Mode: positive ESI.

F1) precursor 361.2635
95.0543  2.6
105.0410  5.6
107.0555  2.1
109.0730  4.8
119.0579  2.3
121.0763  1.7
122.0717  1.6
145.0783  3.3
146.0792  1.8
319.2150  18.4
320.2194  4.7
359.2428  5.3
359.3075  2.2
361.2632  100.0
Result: Losses from the precursor: C3H6 to 319.2150. Low-mass fragments fit 121.0763 C7H9N2+. Eluted at 5.1 min.

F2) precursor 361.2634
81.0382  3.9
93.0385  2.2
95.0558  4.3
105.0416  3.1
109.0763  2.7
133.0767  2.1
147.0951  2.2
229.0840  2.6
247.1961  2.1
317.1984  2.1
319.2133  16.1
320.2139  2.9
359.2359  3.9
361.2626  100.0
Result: Low-mass fragments fit 109.0763 C6H9N2+. Eluted at 5.1 min.

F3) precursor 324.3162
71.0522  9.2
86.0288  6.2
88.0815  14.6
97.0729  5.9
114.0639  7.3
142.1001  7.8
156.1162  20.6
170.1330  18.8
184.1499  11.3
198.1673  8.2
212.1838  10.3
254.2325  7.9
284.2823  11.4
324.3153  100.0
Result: No annotation. Eluted at 5.2 min.

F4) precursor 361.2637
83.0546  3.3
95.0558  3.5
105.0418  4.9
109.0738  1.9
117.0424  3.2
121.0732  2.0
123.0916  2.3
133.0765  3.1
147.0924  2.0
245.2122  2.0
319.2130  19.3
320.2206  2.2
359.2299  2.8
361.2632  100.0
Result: Low-mass fragments fit 133.0765 C8H9N2+, 123.0916 C7H11N2+. Eluted at 5.2 min.

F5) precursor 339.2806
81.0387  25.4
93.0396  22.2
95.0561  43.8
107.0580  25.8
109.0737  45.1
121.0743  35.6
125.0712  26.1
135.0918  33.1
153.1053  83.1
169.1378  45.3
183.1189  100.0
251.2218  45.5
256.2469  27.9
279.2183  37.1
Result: Low-mass fragments fit 135.0918 C8H11N2+, 125.0712 C6H9N2O+. Eluted at 5.2 min.

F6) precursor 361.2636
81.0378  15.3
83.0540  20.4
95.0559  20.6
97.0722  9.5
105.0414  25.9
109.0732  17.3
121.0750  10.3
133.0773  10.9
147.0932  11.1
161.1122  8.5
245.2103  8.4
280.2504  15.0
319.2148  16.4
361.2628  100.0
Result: Unknown. Eluted at 5.2 min.

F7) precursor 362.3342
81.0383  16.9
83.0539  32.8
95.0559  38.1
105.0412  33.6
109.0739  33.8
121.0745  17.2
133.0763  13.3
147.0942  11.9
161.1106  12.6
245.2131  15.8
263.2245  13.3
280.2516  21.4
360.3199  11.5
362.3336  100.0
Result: Low-mass fragments fit 133.0763 C8H9N2+. Eluted at 5.3 min.

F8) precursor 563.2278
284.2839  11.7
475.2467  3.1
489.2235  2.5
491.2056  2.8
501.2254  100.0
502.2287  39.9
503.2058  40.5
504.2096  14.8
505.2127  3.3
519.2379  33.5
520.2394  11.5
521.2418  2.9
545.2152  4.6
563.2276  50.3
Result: Losses from the precursor: CO2 to 519.2379, C2H4O2 to 503.2058. Eluted at 5.3 min.

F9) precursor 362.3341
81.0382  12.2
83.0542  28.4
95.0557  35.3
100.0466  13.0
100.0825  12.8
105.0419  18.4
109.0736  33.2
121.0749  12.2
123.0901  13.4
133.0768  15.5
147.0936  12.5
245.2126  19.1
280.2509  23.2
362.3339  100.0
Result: Unknown. Eluted at 5.3 min.

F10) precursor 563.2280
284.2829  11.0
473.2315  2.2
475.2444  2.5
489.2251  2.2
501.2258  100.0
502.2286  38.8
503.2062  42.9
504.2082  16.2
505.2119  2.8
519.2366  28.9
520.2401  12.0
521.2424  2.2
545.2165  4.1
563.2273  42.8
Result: Losses from the precursor: CO2 to 519.2366, C2H4O2 to 503.2062. Ranked ion formulas (unconfirmed): C24H39N2O11S+ (76% of fragment height). Eluted at 5.3 min.

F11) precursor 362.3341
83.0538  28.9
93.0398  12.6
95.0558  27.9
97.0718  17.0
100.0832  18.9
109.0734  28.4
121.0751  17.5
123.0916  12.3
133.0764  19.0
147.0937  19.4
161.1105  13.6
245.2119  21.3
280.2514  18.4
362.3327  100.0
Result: Low-mass fragments fit 133.0764 C8H9N2+, 123.0916 C7H11N2+. Eluted at 5.3 min.

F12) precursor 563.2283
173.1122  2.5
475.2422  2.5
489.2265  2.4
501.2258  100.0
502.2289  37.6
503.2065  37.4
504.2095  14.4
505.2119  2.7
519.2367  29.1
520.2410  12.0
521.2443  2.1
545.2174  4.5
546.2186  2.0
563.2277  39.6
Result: Losses from the precursor: CO2 to 519.2367, C2H4O2 to 503.2065. Eluted at 5.3 min.

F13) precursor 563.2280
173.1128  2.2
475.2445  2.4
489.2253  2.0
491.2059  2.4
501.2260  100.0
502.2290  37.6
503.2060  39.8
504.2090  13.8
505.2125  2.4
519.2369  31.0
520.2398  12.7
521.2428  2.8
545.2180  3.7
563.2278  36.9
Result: Losses from the precursor: CO2 to 519.2369, C2H4O2 to 503.2060. Eluted at 5.4 min.

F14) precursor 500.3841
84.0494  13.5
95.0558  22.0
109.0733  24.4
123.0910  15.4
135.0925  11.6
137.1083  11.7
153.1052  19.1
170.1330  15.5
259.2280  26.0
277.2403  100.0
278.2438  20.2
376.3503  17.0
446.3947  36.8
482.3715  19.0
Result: Losses from the precursor: H2O to 482.3715. Eluted at 5.4 min.

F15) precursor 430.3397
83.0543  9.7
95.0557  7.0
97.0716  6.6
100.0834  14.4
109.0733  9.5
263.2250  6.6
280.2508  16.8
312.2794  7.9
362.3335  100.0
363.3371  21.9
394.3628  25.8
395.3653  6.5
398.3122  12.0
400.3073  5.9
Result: Losses from the precursor: CH4O to 398.3122, HCl to 394.3628. Eluted at 5.5 min.

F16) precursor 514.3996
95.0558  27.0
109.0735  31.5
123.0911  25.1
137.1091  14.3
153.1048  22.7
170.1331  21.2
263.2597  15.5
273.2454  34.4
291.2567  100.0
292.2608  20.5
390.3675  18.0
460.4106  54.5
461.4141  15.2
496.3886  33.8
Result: Losses from the precursor: H2O to 496.3886. Low-mass fragments fit 123.0911 C7H11N2+. Eluted at 5.5 min.

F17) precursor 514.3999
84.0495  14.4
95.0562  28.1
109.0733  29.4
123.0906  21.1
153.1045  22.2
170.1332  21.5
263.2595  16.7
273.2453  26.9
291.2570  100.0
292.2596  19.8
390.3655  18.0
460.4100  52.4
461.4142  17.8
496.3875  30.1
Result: Losses from the precursor: H2O to 496.3875. Eluted at 5.6 min.

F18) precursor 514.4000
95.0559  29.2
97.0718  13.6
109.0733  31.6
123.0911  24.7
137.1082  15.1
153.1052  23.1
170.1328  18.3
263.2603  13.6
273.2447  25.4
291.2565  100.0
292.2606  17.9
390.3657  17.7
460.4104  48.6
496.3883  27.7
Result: Losses from the precursor: H2O to 496.3883. Low-mass fragments fit 123.0911 C7H11N2+. Eluted at 5.6 min.

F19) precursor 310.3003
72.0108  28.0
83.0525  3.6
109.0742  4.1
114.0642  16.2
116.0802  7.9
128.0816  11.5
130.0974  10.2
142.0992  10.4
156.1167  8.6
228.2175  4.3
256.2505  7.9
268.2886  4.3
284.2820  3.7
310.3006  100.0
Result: Losses from the precursor: C2H2O to 268.2886. Eluted at 5.6 min.

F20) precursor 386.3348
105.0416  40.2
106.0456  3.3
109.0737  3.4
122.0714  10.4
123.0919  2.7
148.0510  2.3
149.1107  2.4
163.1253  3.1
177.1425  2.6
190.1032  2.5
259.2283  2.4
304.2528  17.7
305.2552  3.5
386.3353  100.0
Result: Low-mass fragments fit 123.0919 C7H11N2+, 122.0714 C6H8N3+. Eluted at 5.7 min.

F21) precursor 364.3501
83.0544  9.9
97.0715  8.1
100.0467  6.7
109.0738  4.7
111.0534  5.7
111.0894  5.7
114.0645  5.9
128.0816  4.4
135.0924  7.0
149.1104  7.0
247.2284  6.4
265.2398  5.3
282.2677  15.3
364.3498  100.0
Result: Low-mass fragments fit 128.0816 C5H10N3O+. Eluted at 5.8 min.

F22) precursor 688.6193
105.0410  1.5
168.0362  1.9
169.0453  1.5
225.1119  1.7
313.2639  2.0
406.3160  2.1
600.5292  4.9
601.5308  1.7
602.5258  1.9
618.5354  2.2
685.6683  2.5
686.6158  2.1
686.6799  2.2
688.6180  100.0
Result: Reads as inorganic or metal-containing ion. This scan alone may not settle the call. Eluted at 5.9 min.

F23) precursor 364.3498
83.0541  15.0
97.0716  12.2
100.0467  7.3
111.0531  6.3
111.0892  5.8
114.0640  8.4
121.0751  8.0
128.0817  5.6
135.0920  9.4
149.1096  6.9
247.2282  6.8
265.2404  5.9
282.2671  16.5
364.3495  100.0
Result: Low-mass fragments fit 135.0920 C8H11N2+, 128.0817 C5H10N3O+. Eluted at 5.9 min.

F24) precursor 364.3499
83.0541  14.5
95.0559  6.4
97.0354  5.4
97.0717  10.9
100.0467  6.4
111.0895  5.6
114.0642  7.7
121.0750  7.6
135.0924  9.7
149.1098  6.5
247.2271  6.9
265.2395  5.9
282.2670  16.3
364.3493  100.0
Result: Not annotated. Eluted at 5.9 min.

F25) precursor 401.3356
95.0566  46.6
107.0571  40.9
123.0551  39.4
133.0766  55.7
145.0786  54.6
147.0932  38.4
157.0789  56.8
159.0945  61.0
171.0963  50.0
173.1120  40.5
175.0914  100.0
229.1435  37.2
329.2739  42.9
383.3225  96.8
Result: Low-mass fragments fit 133.0766 C8H9N2+, 123.0551 C6H7N2O+. Eluted at 5.9 min.

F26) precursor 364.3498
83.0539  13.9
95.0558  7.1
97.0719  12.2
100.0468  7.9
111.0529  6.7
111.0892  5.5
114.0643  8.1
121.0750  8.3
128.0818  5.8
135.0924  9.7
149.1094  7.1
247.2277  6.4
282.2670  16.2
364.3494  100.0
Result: Low-mass fragments fit 128.0818 C5H10N3O+. Eluted at 5.9 min.

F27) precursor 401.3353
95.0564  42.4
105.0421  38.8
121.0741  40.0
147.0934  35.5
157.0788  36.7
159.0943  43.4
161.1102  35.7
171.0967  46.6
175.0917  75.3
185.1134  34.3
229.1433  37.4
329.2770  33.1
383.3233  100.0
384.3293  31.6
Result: Losses from the precursor: H2O to 383.3233. Eluted at 6.0 min.

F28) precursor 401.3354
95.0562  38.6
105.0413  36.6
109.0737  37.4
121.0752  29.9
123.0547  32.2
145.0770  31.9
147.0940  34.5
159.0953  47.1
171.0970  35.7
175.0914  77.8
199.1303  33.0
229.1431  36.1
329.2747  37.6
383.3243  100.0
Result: Losses from the precursor: H2O to 383.3243. Eluted at 6.0 min.

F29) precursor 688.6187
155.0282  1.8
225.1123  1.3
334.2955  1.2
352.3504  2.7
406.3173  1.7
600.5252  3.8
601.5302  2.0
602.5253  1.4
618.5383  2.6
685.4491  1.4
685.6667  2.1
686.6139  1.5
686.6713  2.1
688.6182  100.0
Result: Reads as inorganic or metal-containing ion. This scan alone may not settle the call. Eluted at 6.0 min.

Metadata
Species: Moorena bouillonii
Instrument: impact HD
Sample metadata: shrimp association: nonshrimp; extract: dichloromethane-methanol (2:1); setting: Guam; latitude and longitude as deposited: 13.45 N, 144.66 E; material: cyanobacterial biomass
Project: Moorena bouillonii extracts
